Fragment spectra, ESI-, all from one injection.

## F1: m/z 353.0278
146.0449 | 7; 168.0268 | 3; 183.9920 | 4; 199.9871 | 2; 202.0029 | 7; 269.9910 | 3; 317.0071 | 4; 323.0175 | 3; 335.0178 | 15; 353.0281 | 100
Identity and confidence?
Formula: undetermined. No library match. Retention 747 s. Energy setting: 35.

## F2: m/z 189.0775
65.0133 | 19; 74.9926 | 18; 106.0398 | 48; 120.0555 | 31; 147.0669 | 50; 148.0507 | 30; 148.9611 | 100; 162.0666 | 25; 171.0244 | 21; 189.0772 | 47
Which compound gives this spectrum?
Low-mass fragments fit 120.0555 C6H6N3-, 106.0398 C5H4N3-. Formula: undetermined. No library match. Retention 748 s. Energy setting: 35.

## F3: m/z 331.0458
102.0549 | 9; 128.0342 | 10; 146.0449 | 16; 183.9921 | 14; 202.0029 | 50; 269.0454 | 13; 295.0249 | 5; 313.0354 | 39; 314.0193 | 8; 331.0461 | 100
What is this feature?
Low-mass fragments fit 128.0342 C5H6NO3-, 102.0549 C4H8NO2-. Formula: undetermined. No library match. Retention 750 s. Energy setting: 35.

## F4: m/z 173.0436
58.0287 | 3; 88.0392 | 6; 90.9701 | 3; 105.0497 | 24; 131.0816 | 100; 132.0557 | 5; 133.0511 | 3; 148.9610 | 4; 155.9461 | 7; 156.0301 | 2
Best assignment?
Formula: undetermined. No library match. The spectrum may be mixed. Retention 755 s. Energy setting: 35.

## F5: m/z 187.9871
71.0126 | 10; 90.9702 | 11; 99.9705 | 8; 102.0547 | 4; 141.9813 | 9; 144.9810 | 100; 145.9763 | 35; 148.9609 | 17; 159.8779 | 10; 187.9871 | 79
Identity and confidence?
Likely inorganic or metal-containing ion. Retention 765 s. Energy setting: 35.

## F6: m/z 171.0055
78.9578 | 100 O3P- (C3H8O3 lost); 96.9684 | 7 H2O4P- (C3H6O2 lost); 171.0057 | 16 C3H8O6P- precursor
Best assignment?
C3H8O6P-; most likely C3H9O6P as [M-H]-. No structure assigned. A better scan would help confirm this. Retention 772 s. Energy setting: 35.
Ranked candidates for C3H9O6P [M-H]-: Glycerol 3-phosphate, O=P(O)(O)OCC(O)CO (0.48); Glycerol 2-phosphate, O=P(O)(O)OC(CO)CO (0.20); not listed (0.32)

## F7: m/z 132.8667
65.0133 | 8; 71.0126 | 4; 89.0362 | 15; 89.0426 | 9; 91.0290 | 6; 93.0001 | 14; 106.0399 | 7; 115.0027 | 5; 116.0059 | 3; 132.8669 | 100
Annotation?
Formula: undetermined. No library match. The spectrum may be mixed. Retention 773 s. Energy setting: 35.

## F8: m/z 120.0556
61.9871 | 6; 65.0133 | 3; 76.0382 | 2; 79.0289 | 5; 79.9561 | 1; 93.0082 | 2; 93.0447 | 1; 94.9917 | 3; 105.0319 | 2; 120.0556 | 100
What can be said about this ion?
Mass differences fit HCN to 93.0447. Low-mass fragments fit 93.0447 C5H5N2-, 79.0289 C4H3N2-. Formula: undetermined. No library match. Retention 782 s. Energy setting: 35.

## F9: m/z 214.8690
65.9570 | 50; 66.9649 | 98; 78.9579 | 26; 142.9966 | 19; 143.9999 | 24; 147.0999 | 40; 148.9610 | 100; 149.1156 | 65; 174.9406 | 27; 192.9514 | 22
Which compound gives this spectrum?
Formula: undetermined. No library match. The spectrum may be mixed. Retention 783 s. Energy setting: 35.

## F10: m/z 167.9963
71.0126 | 46 C3H3O2- (H3NO3S lost); 78.9579 | 3; 80.9640 | 100 HO3S- (C3H5NO2 lost); 86.0236 | 15 C3H4NO2- (H2O3S lost); 96.9685 | 2; 150.9698 | 52 C3H3O5S- (NH3 lost); 167.9965 | 100 C3H6NO5S- precursor
What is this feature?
[M-H]- of C3H7NO5S, probably cysteic acid, NC(CS(=O)(=O)O)C(=O)O. Class: Carboxylic acids and derivatives. Retention 783 s. Energy setting: 35.
Ranked candidates for C3H7NO5S [M-H]-: cysteic acid, NC(CS(=O)(=O)O)C(=O)O (0.80); not listed (0.20)

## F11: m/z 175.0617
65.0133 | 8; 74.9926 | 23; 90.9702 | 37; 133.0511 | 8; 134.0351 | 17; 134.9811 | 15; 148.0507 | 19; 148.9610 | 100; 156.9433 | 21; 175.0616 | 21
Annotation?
Formula: undetermined. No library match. Retention 785 s. Energy setting: 35.

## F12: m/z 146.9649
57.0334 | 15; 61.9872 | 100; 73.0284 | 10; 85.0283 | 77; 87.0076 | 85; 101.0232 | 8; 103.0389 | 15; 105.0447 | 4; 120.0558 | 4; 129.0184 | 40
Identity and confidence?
Formula: undetermined. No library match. The spectrum may be mixed. Retention 786 s. Energy setting: 35.

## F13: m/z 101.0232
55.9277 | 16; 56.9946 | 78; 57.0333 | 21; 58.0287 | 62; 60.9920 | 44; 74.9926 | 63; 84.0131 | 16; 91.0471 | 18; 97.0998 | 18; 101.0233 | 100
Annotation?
Tentative composition C4H5O3-. The spectrum may be mixed. Retention 787 s. Energy setting: 35.

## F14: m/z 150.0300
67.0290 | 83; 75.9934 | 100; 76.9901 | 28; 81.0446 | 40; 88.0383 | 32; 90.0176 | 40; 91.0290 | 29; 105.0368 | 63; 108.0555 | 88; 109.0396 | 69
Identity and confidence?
Low-mass fragments fit 91.0290 C5H3N2-, 67.0290 C3H3N2-. Formula: undetermined. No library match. The spectrum may be mixed. Retention 790 s. Energy setting: 35.

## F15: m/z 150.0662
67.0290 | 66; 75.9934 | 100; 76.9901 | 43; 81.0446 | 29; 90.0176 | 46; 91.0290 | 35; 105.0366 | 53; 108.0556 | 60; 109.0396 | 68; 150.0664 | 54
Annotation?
Mass differences fit C2H2O to 108.0556. Low-mass fragments fit 109.0396 C5H5N2O-, 108.0556 C5H6N3-, 91.0290 C5H3N2-, 81.0446 C4H5N2-, 67.0290 C3H3N2-. Formula: undetermined. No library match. The spectrum may be mixed. Retention 791 s. Energy setting: 35.

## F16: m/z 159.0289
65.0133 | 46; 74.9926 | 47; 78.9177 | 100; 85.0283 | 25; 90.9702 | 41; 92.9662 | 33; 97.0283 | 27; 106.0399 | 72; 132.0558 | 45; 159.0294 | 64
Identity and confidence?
Mass differences fit C2H2O3 to 85.0283. Low-mass fragments fit 106.0399 C5H4N3-, 97.0283 C5H5O2-, 85.0283 C4H5O2-. Formula: undetermined. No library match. Retention 795 s. Energy setting: 35.

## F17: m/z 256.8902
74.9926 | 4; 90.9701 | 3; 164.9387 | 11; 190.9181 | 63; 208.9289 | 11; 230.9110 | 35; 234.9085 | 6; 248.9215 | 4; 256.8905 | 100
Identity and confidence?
Likely inorganic or metal-containing ion. Retention 800 s. Energy setting: 35.

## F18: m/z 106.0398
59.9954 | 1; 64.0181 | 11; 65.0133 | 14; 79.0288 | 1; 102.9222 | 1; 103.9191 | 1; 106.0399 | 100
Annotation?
Low-mass fragments fit 79.0288 C4H3N2-, 64.0181 C4H2N-. Formula: undetermined. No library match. Retention 802 s. Energy setting: 35.

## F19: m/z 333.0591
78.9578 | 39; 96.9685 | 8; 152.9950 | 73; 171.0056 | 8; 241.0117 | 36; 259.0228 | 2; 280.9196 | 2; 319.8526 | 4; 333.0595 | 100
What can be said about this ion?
Mass differences fit C6H10O5 to 171.0056, C6H12O6 to 152.9950. Ranked ion formulas (unconfirmed): C10H14N4O7P- (83% of fragment height). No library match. Retention 806 s. Energy setting: 35.

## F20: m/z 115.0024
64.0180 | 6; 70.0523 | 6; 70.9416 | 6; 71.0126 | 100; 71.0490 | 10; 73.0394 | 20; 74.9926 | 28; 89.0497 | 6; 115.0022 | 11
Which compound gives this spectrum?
Mass differences fit CO2 to 71.0126. Low-mass fragments fit 71.0126 C3H3O2-, 64.0180 C4H2N-. Formula: undetermined. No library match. The spectrum may be mixed. Retention 811 s. Energy setting: 35.

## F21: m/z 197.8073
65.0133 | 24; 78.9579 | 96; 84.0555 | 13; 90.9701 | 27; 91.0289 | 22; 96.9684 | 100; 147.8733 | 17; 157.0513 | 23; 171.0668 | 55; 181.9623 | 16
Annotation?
Formula: undetermined. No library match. Retention 812 s. Energy setting: 35.

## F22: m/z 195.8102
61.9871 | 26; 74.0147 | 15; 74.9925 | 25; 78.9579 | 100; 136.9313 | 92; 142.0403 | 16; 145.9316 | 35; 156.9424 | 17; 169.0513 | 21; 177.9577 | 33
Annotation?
Likely inorganic or metal-containing ion. Retention 812 s. Energy setting: 35.

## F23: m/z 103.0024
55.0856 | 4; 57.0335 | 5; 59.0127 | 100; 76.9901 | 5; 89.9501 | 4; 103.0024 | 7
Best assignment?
Mass differences fit CO2 to 59.0127. Low-mass fragments fit 59.0127 C2H3O2-. Formula: undetermined. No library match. Retention 815 s. Energy setting: 35.

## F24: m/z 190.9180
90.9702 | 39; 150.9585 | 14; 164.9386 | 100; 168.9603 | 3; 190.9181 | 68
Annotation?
Likely inorganic or metal-containing ion. Retention 836 s. Energy setting: 35.

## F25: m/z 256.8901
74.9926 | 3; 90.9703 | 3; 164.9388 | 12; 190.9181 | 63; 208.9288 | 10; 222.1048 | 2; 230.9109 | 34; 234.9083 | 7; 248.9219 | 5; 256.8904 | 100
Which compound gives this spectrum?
Likely inorganic or metal-containing ion. Retention 837 s. Energy setting: 35.

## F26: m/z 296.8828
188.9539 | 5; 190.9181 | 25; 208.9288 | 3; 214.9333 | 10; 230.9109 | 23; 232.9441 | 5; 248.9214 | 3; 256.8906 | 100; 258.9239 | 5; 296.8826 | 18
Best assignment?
Likely inorganic or metal-containing ion. Retention 843 s. Energy setting: 35.

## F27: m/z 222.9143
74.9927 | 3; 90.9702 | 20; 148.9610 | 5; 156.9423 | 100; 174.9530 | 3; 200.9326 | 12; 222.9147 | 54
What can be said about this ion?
Likely inorganic or metal-containing ion. Retention 844 s. Energy setting: 35.

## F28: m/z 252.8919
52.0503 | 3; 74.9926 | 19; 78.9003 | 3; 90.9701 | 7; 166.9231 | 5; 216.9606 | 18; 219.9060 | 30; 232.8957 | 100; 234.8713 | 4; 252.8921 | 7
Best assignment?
Likely inorganic or metal-containing ion. A better scan would help confirm this. Retention 852 s. Energy setting: 35.

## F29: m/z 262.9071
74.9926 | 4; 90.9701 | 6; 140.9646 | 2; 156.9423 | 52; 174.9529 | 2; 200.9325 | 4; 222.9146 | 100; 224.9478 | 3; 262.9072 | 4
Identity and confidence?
Likely inorganic or metal-containing ion. Retention 852 s. Energy setting: 35.

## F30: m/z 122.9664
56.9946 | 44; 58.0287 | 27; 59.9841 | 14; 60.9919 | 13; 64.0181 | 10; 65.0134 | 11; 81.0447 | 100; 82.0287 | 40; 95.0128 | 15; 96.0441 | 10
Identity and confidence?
Formula: undetermined. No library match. Retention 852 s. Energy setting: 35.

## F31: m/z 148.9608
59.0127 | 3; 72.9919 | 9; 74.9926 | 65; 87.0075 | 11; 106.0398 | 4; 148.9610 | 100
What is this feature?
Formula: undetermined. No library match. Retention 855 s. Energy setting: 35.

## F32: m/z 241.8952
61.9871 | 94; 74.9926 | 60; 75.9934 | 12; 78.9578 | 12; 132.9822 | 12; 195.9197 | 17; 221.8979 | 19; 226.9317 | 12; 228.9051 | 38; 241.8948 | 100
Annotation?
Likely inorganic or metal-containing ion. Retention 856 s. Energy setting: 35.

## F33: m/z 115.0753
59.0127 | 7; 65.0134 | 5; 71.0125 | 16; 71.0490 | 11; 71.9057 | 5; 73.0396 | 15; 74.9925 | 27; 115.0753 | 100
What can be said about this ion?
Mass differences fit C4H8 to 59.0127. Low-mass fragments fit 73.0396 C2H5N2O-, 71.0125 C3H3O2-, 59.0127 C2H3O2-. Formula: undetermined. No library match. Retention 858 s. Energy setting: 35.

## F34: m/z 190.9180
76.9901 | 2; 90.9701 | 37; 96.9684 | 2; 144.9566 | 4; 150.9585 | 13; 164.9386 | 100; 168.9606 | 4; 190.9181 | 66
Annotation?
Likely inorganic or metal-containing ion. Retention 859 s. Energy setting: 35.

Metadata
MS platform: Q Exactive
Preparation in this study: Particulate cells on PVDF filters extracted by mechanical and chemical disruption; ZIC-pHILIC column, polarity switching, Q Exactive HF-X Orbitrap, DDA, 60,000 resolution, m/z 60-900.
Method: HILIC negative mode DDA
Time: 24 hours
Dose: 90 nM
Material: marine particulate matter on filter
Latitude and longitude as deposited: 48.15 N, 123.01 W
Treatment: 13C7,15N-labelled homarine
Setting: Puget Sound seawater, 8 m depth, summer
Title: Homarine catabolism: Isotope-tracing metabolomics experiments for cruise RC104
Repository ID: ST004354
